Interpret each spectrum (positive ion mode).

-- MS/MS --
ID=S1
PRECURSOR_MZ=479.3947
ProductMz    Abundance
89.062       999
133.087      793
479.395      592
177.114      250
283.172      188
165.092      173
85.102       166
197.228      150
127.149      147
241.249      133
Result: Likely formula C26H54O7 ([M+H]+, ion C26H55O7+). This scan alone may not settle the call. Eluted at 7.3 min.
Chance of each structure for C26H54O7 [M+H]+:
- 30% 3,6,9,12,15,18-Hexaoxadotriacontan-1-ol, CCCCCCCCCCCCCCOCCOCCOCCOCCOCCOCCO
- 5% CCCCCCCCCCCCCCC(O)COCCOCCOCCOCCOCCO
- 5% CCCCCCCCCCOCCOCCOCCOCCOCCOCCCCCCO
- 4% CCCCCCCCCCCCCCOCOCCCOCCOCCOCCOCCO
- 3% CCCCCCCCOCCOCCOCCOCCOCCOCCOCCCCCC
- 53% none of these
Peak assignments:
- 85.102: C6H13+
- 127.149: C9H19+
- 165.092: C10H13O2+
- 197.228: C14H29+
- 479.395: C26H55O7+ precursor

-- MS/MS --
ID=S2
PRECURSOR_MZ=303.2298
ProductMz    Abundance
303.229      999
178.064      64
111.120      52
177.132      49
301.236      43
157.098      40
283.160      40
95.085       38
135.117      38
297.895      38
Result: Best ion formula, uncertain: C18H32NaO2+. This scan alone may not settle the call. Eluted at 7.3 min.

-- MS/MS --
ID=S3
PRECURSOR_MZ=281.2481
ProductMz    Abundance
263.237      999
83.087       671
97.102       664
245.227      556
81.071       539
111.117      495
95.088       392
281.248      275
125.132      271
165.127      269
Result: Likely formula C18H32O2 ([M+H]+, ion C18H33O2+). Eluted at 7.3 min.
Peak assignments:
- 81.071: C6H9+
- 97.102: C7H13+
- 111.117: C8H15+
- 125.132: C9H17+
- 165.127: C11H17O+
- 245.227: C18H29+
- 263.237: C18H31O+
- 281.248: C18H33O2+ precursor

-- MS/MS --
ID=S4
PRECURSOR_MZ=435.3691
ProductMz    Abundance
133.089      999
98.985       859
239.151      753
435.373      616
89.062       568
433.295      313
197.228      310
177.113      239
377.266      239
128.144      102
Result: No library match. No formula scored well. Small ions: 128.144 C8H18N+. Eluted at 7.4 min.

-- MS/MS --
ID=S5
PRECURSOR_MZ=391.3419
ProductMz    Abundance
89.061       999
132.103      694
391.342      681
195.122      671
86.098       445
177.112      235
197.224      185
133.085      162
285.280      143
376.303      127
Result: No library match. No formula scored well. Small ions: 132.103 C6H14NO2+. Eluted at 7.4 min.

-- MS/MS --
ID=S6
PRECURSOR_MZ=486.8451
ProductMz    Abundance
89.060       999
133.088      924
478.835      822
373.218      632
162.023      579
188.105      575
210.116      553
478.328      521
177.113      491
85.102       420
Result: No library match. No formula scored well. Small ions: 89.060 C4H9O2+, 85.102 C6H13+. Eluted at 7.4 min.

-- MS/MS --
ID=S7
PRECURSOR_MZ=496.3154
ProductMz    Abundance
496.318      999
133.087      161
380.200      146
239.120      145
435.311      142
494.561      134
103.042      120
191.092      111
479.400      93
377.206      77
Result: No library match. No formula scored well. Small ions: 133.087 C6H13O3+. Eluted at 7.4 min.

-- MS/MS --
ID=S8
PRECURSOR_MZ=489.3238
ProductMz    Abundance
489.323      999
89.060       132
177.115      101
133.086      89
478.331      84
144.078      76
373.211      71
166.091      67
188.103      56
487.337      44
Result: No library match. No formula scored well. Small ions: 133.086 C6H13O3+, 89.060 C4H9O2+. Eluted at 7.4 min.

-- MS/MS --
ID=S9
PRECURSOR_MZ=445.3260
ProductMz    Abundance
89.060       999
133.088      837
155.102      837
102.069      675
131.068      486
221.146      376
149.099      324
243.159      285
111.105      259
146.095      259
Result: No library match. No formula scored well. Small ions: 89.060 C4H9O2+. Eluted at 7.4 min.

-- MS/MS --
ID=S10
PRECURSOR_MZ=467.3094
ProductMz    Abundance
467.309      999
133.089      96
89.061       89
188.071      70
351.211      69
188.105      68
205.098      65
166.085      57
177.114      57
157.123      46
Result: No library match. No formula scored well. Small ions: 89.061 C4H9O2+. Eluted at 7.4 min.

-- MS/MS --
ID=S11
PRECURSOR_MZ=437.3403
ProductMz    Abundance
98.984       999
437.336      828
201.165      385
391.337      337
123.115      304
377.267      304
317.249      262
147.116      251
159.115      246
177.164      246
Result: Best ion formula, uncertain: C30H45O2+. This scan alone may not settle the call. Eluted at 7.4 min.

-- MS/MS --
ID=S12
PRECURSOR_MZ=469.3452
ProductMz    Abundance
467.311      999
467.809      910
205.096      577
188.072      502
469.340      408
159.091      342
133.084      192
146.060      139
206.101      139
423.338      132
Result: Composition C29H45N2O3+; not identified further. This scan alone may not settle the call. Eluted at 7.4 min.

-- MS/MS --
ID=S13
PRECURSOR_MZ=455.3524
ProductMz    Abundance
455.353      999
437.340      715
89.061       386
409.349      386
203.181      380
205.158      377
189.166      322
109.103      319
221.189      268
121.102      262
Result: Likely formula C30H46O3 ([M+H]+, ion C30H47O3+). Eluted at 7.4 min.

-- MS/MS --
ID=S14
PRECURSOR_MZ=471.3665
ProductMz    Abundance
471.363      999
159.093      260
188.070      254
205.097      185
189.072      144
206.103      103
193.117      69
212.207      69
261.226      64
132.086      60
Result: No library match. No formula scored well. Small ions: 159.093 C10H11N2+. Eluted at 7.5 min.

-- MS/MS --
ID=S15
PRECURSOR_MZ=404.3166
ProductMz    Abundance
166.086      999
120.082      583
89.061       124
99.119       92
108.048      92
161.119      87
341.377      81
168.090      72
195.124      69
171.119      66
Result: Tentatively Phe-C16:0, CCCCCCCCCCCCCCCC(=O)NC(Cc1ccccc1)C(=O)O or a related isomer (C25H41NO3, [M+H]+). This scan alone may not settle the call. Eluted at 7.5 min.
Chance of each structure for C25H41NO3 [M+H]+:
- 39% Phe-C16:0, CCCCCCCCCCCCCCCC(=O)NC(Cc1ccccc1)C(=O)O
- 61% none of these
Peak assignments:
- 120.082: C8H10N+
- 166.086: C9H12NO2+

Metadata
Source: Homo sapiens
Instrument: maXis
Study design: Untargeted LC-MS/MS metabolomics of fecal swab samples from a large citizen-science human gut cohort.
Material: feces
Extract: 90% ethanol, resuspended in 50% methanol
Clinical group: unhealthy (not otherwise specified)
Dataset: AmericanGut3K dataset
Accession: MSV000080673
